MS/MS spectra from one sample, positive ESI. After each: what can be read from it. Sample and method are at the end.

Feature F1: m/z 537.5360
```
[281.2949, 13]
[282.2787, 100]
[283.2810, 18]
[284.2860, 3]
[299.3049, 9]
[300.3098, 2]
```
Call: Assigned ions: 282.2787 C18H36NO+, 281.2949 C18H37N2+. Tentatively N-[2-(hexadecanoylamino)ethyl]hexadecanamide, CCCCCCCCCCCCCCCC(=O)NCCNC(=O)CCCCCCCCCCCCCCC or a related isomer (C34H68N2O2, [M+H]+). Likely class: Fatty Acyls. Retention 10.2 min.
Ranked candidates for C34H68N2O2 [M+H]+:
- N-[2-(hexadecanoylamino)ethyl]hexadecanamide, CCCCCCCCCCCCCCCC(=O)NCCNC(=O)CCCCCCCCCCCCCCC, p=68%
- not listed, p=32%

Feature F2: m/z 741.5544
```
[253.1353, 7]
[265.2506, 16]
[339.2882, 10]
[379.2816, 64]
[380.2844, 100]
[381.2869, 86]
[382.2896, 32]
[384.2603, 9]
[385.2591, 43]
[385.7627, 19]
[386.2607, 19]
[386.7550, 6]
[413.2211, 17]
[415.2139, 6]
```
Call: Tentative composition C41H78N2O7P+. This ion alone may not settle the call. Retention 8.3 min.

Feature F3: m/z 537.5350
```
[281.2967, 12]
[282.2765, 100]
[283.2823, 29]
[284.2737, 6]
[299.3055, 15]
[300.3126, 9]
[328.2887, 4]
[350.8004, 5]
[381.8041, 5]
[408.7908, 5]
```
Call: Ion formula C34H69N2O2+; adduct and structure open. This scan alone may not settle the call. Retention 10.1 min.

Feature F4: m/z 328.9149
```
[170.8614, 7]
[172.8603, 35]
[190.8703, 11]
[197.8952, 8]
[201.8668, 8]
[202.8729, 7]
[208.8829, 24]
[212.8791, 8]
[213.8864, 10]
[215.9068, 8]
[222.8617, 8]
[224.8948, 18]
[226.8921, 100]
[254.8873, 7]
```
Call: Reads as inorganic or metal-containing ion. Retention 13.7 min.

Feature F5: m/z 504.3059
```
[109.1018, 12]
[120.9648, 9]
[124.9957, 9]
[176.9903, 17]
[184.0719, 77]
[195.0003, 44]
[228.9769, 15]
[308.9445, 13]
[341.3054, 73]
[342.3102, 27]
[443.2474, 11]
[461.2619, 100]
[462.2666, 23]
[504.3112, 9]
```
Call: Peaks explained: 461.2619 C21H43NaO7P+, 341.3054 C21H41O3+, 109.1018 C8H13+. Tentatively the lipid LPE 18:0 (C23H48NO7P, [M+Na]+). Retention 7.2 min.

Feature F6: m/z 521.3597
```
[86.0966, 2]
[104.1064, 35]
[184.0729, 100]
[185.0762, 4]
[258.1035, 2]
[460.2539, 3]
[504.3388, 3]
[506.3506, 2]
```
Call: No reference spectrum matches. Formula candidates: C26H53N2O6S+ (71% of fragment height). Small ions: 104.1064 C5H14NO+. Retention 7.6 min.

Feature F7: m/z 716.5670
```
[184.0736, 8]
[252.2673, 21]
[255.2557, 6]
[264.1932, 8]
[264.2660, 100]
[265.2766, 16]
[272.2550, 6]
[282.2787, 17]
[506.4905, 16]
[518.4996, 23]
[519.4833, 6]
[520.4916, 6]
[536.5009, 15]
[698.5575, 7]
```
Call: Fragments: 698.5575 C40H76NO8+, 536.5009 C34H66NO3+, 506.4905 C33H64NO2+, 282.2787 C18H36NO+, 252.2673 C17H34N+. Ion formula C40H78NO9+; adduct and structure open. Retention 10.3 min.

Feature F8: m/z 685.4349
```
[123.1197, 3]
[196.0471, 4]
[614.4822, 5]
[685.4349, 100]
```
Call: Ion formula C42H63NaO4P+; adduct and structure open. This ion alone may not settle the call. Retention 11.7 min.

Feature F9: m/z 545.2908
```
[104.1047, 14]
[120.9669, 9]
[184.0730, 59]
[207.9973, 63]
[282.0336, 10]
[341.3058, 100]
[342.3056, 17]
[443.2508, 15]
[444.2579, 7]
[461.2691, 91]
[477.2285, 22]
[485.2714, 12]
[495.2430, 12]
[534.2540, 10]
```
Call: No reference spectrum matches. No confident formula. Losses from the precursor: C5H8 to 477.2285. Retention 7.2 min.

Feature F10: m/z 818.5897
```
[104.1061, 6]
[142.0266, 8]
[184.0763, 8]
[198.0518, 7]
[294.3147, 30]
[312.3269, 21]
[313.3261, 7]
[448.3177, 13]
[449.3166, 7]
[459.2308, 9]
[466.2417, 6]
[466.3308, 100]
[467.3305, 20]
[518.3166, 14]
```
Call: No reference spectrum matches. No confident formula. Small ions: 104.1061 C5H14NO+. Retention 7.5 min.

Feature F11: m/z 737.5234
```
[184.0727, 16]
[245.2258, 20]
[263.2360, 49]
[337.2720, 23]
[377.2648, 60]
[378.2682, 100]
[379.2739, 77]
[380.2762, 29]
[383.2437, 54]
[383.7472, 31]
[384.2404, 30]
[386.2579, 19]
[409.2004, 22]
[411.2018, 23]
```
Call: Tentatively the lipid SM 36:6;O3 (C41H73N2O7P, [M+H]+). This scan alone may not settle the call. Retention 7.8 min.

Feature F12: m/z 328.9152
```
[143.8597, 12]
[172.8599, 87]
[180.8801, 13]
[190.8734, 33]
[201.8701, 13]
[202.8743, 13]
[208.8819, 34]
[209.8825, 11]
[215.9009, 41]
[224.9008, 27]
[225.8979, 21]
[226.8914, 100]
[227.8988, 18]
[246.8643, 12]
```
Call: Reads as inorganic or metal-containing ion. Retention 13.8 min.

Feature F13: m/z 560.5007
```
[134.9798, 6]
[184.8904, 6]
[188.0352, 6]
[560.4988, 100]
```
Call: Ion formula C34H67NNaO3+; adduct and structure open. This ion alone may not settle the call. Retention 12.0 min.

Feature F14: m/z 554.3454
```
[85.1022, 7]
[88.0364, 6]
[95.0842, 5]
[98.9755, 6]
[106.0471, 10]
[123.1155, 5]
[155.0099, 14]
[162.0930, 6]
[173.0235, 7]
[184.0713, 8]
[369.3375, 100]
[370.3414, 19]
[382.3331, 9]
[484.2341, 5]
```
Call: Ion formula C26H53NO9P+; adduct and structure open. This scan alone may not settle the call. Retention 8.0 min.

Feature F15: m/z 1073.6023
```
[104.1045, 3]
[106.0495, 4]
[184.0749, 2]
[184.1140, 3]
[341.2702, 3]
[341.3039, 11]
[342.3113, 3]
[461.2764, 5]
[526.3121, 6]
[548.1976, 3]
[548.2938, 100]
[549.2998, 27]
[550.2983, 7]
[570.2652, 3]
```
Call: Tentative composition C48H96N2NaO18P2+. Much of the strong signal is not assigned to this ion. Retention 7.2 min.

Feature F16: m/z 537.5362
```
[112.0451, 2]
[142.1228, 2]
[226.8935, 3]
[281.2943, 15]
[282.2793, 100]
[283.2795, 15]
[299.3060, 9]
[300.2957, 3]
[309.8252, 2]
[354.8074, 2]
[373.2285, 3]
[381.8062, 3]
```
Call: Peaks explained: 299.3060 C18H39N2O+, 282.2793 C18H36NO+, 281.2943 C18H37N2+. Tentatively N-[2-(hexadecanoylamino)ethyl]hexadecanamide, CCCCCCCCCCCCCCCC(=O)NCCNC(=O)CCCCCCCCCCCCCCC or a related isomer (C34H68N2O2, [M+H]+). Likely class: Fatty Acyls. Retention 10.1 min.
Ranked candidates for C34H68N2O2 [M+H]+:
- N-[2-(hexadecanoylamino)ethyl]hexadecanamide, CCCCCCCCCCCCCCCC(=O)NCCNC(=O)CCCCCCCCCCCCCCC, p=67%
- not listed, p=33%

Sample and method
Organism or sample type: Mus musculus
MS platform: maXis
Method: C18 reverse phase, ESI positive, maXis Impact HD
Material: stomach
Treatment: gavage of Tyrosocholic acid
Extract: methanol-water (7:3)
Health: healthy
Background: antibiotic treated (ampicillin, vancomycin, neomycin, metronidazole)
Title: Antibiotic Mice All Tissue
Repository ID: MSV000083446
